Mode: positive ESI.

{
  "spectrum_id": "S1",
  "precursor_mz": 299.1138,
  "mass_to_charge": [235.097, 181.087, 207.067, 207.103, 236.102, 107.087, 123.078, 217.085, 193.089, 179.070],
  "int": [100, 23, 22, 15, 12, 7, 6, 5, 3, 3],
  "assignment": ["C13H15O4+ (loss of CH2O2 + H2O)", "C10H13O3+", "", "", "", "C8H11+", "", "C13H13O3+ (loss of CH6O4)", "", ""]
}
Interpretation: Ion formula probably C14H19O7+. RT = 203 s

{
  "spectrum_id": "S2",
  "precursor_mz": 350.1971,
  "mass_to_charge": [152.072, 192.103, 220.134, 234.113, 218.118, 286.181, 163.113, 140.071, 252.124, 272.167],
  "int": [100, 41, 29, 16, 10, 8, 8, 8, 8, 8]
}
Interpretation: C19H28NO5+; most likely C19H27NO5 as [M+H]+. No structure assigned. RT = 208 s

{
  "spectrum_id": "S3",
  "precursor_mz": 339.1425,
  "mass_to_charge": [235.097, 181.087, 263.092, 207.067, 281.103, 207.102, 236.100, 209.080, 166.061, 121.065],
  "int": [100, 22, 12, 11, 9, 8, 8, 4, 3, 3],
  "assignment": ["C13H15O4+", "C10H13O3+", "C14H15O5+ (loss of C3H8O2)", "", "C14H17O6+ (loss of C3H6O)", "C12H15O3+", "", "", "", ""]
}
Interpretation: Ion formula probably C17H23O7+. This ion alone may not settle the call. RT = 238 s

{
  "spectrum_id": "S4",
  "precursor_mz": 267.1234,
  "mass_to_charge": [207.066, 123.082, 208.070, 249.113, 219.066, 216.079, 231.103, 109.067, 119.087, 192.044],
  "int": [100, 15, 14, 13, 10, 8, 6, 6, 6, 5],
  "assignment": ["C11H11O4+ (loss of C3H8O)", "", "", "C14H17O4+ (loss of H2O)", "C12H11O4+ (loss of C2H8O)", "", "C14H15O3+ (loss of 2 H2O)", "", "", ""]
}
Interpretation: C14H19O5+; most likely C14H18O5 as [M+H]+. No structure assigned. RT = 242 s

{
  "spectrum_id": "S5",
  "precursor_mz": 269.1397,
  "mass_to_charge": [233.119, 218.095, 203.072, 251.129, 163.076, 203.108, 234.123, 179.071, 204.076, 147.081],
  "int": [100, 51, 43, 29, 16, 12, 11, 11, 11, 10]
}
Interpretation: Losses from the precursor: H2O to 251.129, 2 H2O to 233.119. No formula scored well. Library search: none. RT = 259 s

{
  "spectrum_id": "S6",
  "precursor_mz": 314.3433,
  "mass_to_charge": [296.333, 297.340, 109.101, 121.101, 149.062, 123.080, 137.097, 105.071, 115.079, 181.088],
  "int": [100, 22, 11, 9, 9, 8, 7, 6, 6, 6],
  "assignment": ["C20H42N+ (loss of H2O)", "", "C8H13+", "", "", "", "", "", "", ""]
}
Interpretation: Ion formula probably C20H44NO+. RT = 306 s

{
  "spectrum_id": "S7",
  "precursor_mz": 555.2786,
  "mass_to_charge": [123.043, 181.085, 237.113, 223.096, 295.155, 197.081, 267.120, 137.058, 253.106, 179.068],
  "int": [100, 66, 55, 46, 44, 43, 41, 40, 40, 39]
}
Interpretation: Ranked ion formulas (unconfirmed): C26H44NaO11+ (96% of fragment height). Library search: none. RT = 543 s

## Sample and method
Instrument: impact HD
Study design: Fungal isolates from a culture collection were grown on a Cheerios-based medium and profiled by LC-MS/MS for molecular networking. The runs include many fungal isolates, medium-only Cheerios controls, blanks and pooled QC.
Method: LC-MS/MS, Bruker impact HD
Run type: blank
Study: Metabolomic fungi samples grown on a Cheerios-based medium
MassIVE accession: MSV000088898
